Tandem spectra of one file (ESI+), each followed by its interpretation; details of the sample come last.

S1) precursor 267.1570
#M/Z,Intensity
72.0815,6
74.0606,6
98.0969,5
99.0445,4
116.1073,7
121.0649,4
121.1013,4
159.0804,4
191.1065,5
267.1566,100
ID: By mass alone: 116.1073 C6H14NO+, 99.0445 C5H7O2+, 98.0969 C6H12N+, 74.0606 C3H8NO+. Retention time: 161 s.

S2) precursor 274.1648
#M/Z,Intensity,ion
87.0446,15,C4H7O2+
97.0652,15,C6H9O+
114.0553,100,C5H8NO2+
142.0499,92,C6H8NO3+
160.0605,98,C6H10NO4+
205.1229,15,
223.0964,12,
223.1328,29,
241.1434,24,
274.1649,33,precursor
ID: Likely formula C13H23NO5 ([M+H]+, ion C13H24NO5+). Confidence 0.82. Retention time: 148 s.

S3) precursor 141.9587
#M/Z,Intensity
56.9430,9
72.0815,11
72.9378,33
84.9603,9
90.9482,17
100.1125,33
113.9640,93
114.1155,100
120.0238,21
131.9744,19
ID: Reads as inorganic or metal-containing ion. Confidence 0.80. Retention time: 148 s.

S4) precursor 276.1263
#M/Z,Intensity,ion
97.0111,21,C5H5S+
99.0445,58,C5H7O2+
107.0859,31,C8H11+
125.0963,54,C8H13O+
154.1226,28,C9H16NO+
181.0859,31,C10H13O3+ (loss of C2H9NOS)
212.1108,22,C11H18NOS+ (loss of CH2O2 + H2O)
230.1210,23,C11H20NO2S+ (loss of CH2O2)
258.1156,22,C12H20NO3S+ (loss of H2O)
276.1263,100,precursor
ID: [M+H]+ of C12H21NO4S; best candidate, uncertain: 2-(7-carboxyheptyl)-1,3-thiazolidine-4-carboxylic acid, O=C(O)CCCCCCCC1NC(C(=O)O)CS1. Likely class: Carboxylic acids and derivatives. Confidence 0.53. Retention time: 162 s.
Structure candidates for C12H21NO4S [M+H]+, most likely first: 2-(7-carboxyheptyl)-1,3-thiazolidine-4-carboxylic acid, O=C(O)CCCCCCCC1NC(C(=O)O)CS1: 0.53 | none of these: 0.47

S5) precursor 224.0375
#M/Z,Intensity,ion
99.0446,5,C5H7O2+
113.9639,7,C3NO2S+
123.0806,5,
141.9586,6,
155.9746,6,
163.0086,11,C8H5NOS+•
191.0035,14,C9H5NO2S+•
207.1380,7,
209.0141,13,C9H7NO3S+•
224.0375,100,precursor
ID: Likely formula C10H9NO3S ([M+H]+, ion C10H10NO3S+). Confidence 0.84. Retention time: 159 s.

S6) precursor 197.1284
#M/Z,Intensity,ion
56.0503,9,C3H6N+
67.0549,19,C5H7+
109.1015,27,C8H13+ (loss of C2H4N2O2)
125.0027,4,
137.0961,100,C9H13O+ (loss of CH4N2O)
138.0995,11,
154.1226,63,C9H16NO+ (loss of HNCO)
155.1259,7,
158.0028,5,
197.1284,13,precursor
ID: Likely formula C10H16N2O2 ([M+H]+, ion C10H17N2O2+). Confidence 0.82. Retention time: 154 s.

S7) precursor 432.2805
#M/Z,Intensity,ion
73.0291,7,C3H5O2+
85.0290,34,C4H5O2+
89.0603,100,C4H9O2+
97.0289,13,C5H5O2+
127.0392,14,C6H7O3+
133.0860,58,C6H13O3+
145.0496,24,C6H9O4+
163.0601,7,C6H11O5+
177.1122,13,C8H17O4+
415.2537,8,C18H39O10+ (loss of NH3)
ID: [M+NH4]+ of C18H38O10; best candidate, uncertain: Nonaethylene glycol, OCCOCCOCCOCCOCCOCCOCCOCCOCCO. Confidence 0.68. Retention time: 150 s.
Structure candidates for C18H38O10 [M+NH4]+, most likely first: Nonaethylene glycol, OCCOCCOCCOCCOCCOCCOCCOCCOCCO: 0.68 | none of these: 0.32

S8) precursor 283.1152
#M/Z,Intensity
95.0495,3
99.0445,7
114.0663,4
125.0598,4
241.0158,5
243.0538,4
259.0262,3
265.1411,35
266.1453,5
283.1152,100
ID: Composition C12H20NaO6+; not identified further. Another ion of the same compound would help confirm this. Retention time: 146 s.

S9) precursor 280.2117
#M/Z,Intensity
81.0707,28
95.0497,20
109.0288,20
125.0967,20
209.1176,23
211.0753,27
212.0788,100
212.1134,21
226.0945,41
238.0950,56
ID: Tentative composition C13H30NO5+. Another ion of the same compound would help confirm this. Some main peaks are unassigned, so the spectrum may be mixed. Retention time: 159 s.

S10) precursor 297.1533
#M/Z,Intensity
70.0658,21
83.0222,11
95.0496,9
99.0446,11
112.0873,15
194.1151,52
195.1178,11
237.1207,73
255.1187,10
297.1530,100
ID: By mass alone: 112.0873 C5H10N3+, 99.0446 C5H7O2+, 95.0496 C6H7O+. Retention time: 153 s.

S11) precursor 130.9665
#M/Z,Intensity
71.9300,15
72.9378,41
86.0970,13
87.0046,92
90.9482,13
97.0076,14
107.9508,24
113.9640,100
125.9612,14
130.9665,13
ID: Reads as iron adduct ion (FeC2H5NO2+). This scan alone may not settle the call. Confidence 0.95. Retention time: 144 s.

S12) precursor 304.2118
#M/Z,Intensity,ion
90.9771,24,
99.0445,26,C5H7O2+
101.0601,34,C5H9O2+
130.0499,37,
143.1067,48,C8H15O2+
148.0606,26,
149.0961,38,C10H13O+
207.1381,100,C13H19O2+ (loss of C2H11NO3)
225.1484,83,C13H21O3+ (loss of C2H9NO2)
243.1589,41,C13H23O4+ (loss of C2H7NO)
ID: Tentative composition C15H30NO5+. Confidence 0.81. Retention time: 151 s.

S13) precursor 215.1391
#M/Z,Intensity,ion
56.0503,15,C3H6N+
67.0550,8,C5H7+
69.0706,6,C5H9+
95.0860,5,C7H11+
109.1015,24,C8H13+
119.0858,5,C9H11+ (loss of CH8N2O3)
137.0961,24,C9H13O+ (loss of CH6N2O2)
154.1227,100,C9H16NO+ (loss of CH3NO2)
155.1259,12,
172.1332,39,C9H18NO2+ (loss of HNCO)
ID: Likely Dethiobiotin, CC1NC(=O)NC1CCCCCC(=O)O (C10H18N2O3, [M+H]+). Confidence 0.78. Retention time: 152 s.
Structure candidates for C10H18N2O3 [M+H]+, most likely first: Dethiobiotin, CC1NC(=O)NC1CCCCCC(=O)O: 0.78 | none of these: 0.22

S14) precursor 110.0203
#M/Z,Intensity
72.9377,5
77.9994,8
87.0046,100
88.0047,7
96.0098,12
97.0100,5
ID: Reads as magnesium adduct ion (MgC2H4N3O+). This scan alone may not settle the call. Confidence 0.89. Retention time: 142 s.

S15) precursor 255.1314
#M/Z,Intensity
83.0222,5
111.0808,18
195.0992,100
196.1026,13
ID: By mass alone: 111.0808 C7H11O+. Tentative formulas, best first: C10H20N2NaO4+, score 0.12. Retention time: 154 s.

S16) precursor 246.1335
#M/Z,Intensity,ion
74.0971,28,
109.1015,15,C8H13+
123.0806,31,C8H11O+
124.0872,100,
133.1013,15,C10H13+
151.1117,16,C10H15O+ (loss of CH5NO4)
169.0859,19,C9H13O3+ (loss of C2H7NO2)
189.0909,18,
193.0860,16,C11H13O3+ (loss of 2 H2O + NH3)
211.0968,21,C11H15O4+ (loss of H2O + NH3)
ID: Composition C11H20NO5+; not identified further. Confidence 0.97. Retention time: 156 s.

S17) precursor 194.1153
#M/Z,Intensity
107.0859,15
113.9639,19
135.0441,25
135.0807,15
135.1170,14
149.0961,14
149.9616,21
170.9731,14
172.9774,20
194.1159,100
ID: Reads as inorganic or metal-containing ion. This scan alone may not settle the call. Confidence 0.78. Retention time: 151 s.

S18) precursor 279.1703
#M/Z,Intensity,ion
86.0970,100,C5H12N+
87.1003,6,
120.0810,13,C8H10N+
137.0458,5,
166.0863,11,C9H12NO2+
ID: Tentatively H-Leu-Phe-OH, CC(C)CC(N)C(=O)NC(Cc1ccccc1)C(=O)O or a related isomer (C15H22N2O3, [M+H]+). Confidence 0.52. Retention time: 157 s.
Structure candidates for C15H22N2O3 [M+H]+, most likely first: H-Leu-Phe-OH, CC(C)CC(N)C(=O)NC(Cc1ccccc1)C(=O)O: 0.52 | H-Ile-Phe, CCC(C)C(N)C(=O)NC(Cc1ccccc1)C(=O)O: 0.06 | none of these: 0.42

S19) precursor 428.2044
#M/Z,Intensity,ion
86.0970,24,C5H12N+
104.1074,95,C5H14NO+
184.0733,100,C5H15NO4P+
218.1975,7,
293.7442,6,
309.7789,6,
315.9112,7,
324.0365,6,
410.1935,8,C17H33NO8P+ (loss of H2O)
428.2064,14,precursor
ID: Probably LPC 9:1;O2, C17H34NO9P, as [M+H]+. Confidence 0.75. Retention time: 155 s.

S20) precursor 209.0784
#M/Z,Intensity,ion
71.0498,5,C4H7O+
99.0444,5,C5H7O2+
107.0494,4,C7H7O+
123.0806,6,C8H11O+ (loss of CH3NaO3)
149.0961,7,
151.1117,5,
166.1226,7,
167.0703,15,C9H11O3+ (loss of H3NaO)
177.0910,5,
209.0784,100,precursor
ID: Likely formula C9H14O4 ([M+Na]+, ion C9H14NaO4+). This scan alone may not settle the call. Confidence 0.70. Retention time: 146 s.

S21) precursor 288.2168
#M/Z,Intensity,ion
99.0445,53,C5H7O2+
107.0859,28,C8H11+
121.0649,49,C8H9O+
127.0754,32,C7H11O2+
189.1273,36,C13H17O+ (loss of C2H13NO3)
207.1379,100,C13H19O2+ (loss of C2H11NO2)
209.1535,36,C13H21O2+ (loss of C2H9NO2)
217.1224,57,
235.1330,35,
237.1119,32,
ID: Likely formula C15H26O4 ([M+NH4]+, ion C15H30NO4+). Confidence 0.76. Retention time: 158 s.

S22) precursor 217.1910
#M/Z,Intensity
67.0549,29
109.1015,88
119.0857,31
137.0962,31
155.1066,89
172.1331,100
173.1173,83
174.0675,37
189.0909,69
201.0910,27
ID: Tentative composition C11H25N2O2+. Another ion of the same compound would help confirm this. Some main peaks are unassigned, so the spectrum may be mixed. Retention time: 159 s.

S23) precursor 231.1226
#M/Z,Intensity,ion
55.0551,22,C4H7+
57.0343,15,C3H5O+
83.0861,100,C6H11+
111.0808,54,C7H11O+
129.0912,12,C7H13O2+
157.0860,41,C8H13O3+ (loss of C3H6O2)
170.1176,12,
175.0966,61,C8H15O4+ (loss of C3H4O)
213.1122,40,C11H17O4+ (loss of H2O)
231.1228,43,precursor
ID: Likely formula C11H18O5 ([M+H]+, ion C11H19O5+). Confidence 0.88. Retention time: 156 s.
Structure candidates for C11H18O5 [M+H]+, most likely first: 8-(oxiran-2-ylmethoxy)-8-oxooctanoic acid, O=C(O)CCCCCCC(=O)OCC1CO1: 0.28 | none of these: 0.72

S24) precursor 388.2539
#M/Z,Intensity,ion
70.0658,7,
89.0602,100,C4H9O2+
125.0962,6,C8H13O+
133.0860,65,C6H13O3+
134.0895,4,
149.0962,7,C10H13O+
177.1122,14,C8H17O4+
209.1536,11,C13H21O2+
371.2274,18,C16H35O9+ (loss of NH3)
372.2305,4,
ID: Likely Octaethylene glycol, OCCOCCOCCOCCOCCOCCOCCOCCO (C16H34O9, [M+NH4]+). Confidence 0.88. Retention time: 144 s.
Structure candidates for C16H34O9 [M+NH4]+, most likely first: Octaethylene glycol, OCCOCCOCCOCCOCCOCCOCCOCCO: 0.88 | none of these: 0.12

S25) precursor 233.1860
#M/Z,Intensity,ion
97.1014,19,C7H13+
125.0963,19,C8H13O+
153.0910,12,
170.1176,100,C9H16NO2+ (loss of C2H9NO)
171.1208,13,
172.1329,18,C9H18NO2+ (loss of C2H7NO)
193.9299,32,
211.9409,13,
214.1439,12,
215.1474,12,
ID: Tentative composition C11H25N2O3+. Another ion of the same compound would help confirm this. Confidence 0.74. Retention time: 151 s.

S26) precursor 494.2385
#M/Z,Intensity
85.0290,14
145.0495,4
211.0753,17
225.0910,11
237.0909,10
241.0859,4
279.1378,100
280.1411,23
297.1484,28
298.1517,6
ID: Likely formula C25H32O9 ([M+NH4]+, ion C25H36NO9+). Some main peaks are unassigned, so the spectrum may be mixed. Retention time: 160 s.

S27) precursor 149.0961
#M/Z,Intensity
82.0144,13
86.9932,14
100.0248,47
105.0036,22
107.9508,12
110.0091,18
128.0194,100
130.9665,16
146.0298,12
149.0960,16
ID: Tentative composition C10H13O+. Some main peaks are unassigned, so the spectrum may be mixed. Retention time: 143 s.

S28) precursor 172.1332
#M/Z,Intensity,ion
67.0549,55,C5H7+
83.0861,6,C6H11+ (loss of C3H7NO2)
95.0860,8,C7H11+ (loss of C2H7NO2)
100.1125,14,
109.1015,100,C8H13+ (loss of CH5NO2)
110.1048,10,
119.0857,8,C9H11+ (loss of 2 H2O + NH3)
142.1465,7,
148.9770,6,
155.1066,17,C9H15O2+ (loss of NH3)
ID: Likely formula C9H14O2 ([M+NH4]+, ion C9H18NO2+). Confidence 0.90. Retention time: 162 s.

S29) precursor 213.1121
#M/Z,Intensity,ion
83.0861,29,C6H11+
93.0704,19,C7H9+
95.0860,20,C7H11+
109.1015,24,C8H13+
111.0807,29,C7H11O+
137.0962,32,C9H13O+ (loss of C2H4O3)
154.1226,100,
167.0702,34,C9H11O3+ (loss of C2H6O)
172.1332,38,
213.1121,67,precursor
ID: Likely formula C11H16O4 ([M+H]+, ion C11H17O4+). Confidence 0.91. Retention time: 156 s.

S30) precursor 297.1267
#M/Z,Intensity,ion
56.0503,46,C3H6N+
61.0114,12,C2H5S+
104.0532,100,C4H10NS+
114.0666,6,
120.0811,9,C8H10N+
159.1016,4,C8H15O3+
166.0862,15,C9H12NO2+
249.1232,4,C13H17N2O3+ (loss of CH4S)
297.1297,10,precursor
ID: Likely H-Met-Phe-OH, CSCCC(N)C(=O)NC(Cc1ccccc1)C(=O)O or a close isomer (C14H20N2O3S, [M+H]+). Confidence 0.79. Retention time: 145 s.
Structure candidates for C14H20N2O3S [M+H]+, most likely first: H-Met-Phe-OH, CSCCC(N)C(=O)NC(Cc1ccccc1)C(=O)O: 0.79 | none of these: 0.21

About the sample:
Species: Homo sapiens
Acquired on: Q Exactive
Study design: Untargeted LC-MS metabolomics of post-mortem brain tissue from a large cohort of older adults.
Material: brain tissue
Dataset: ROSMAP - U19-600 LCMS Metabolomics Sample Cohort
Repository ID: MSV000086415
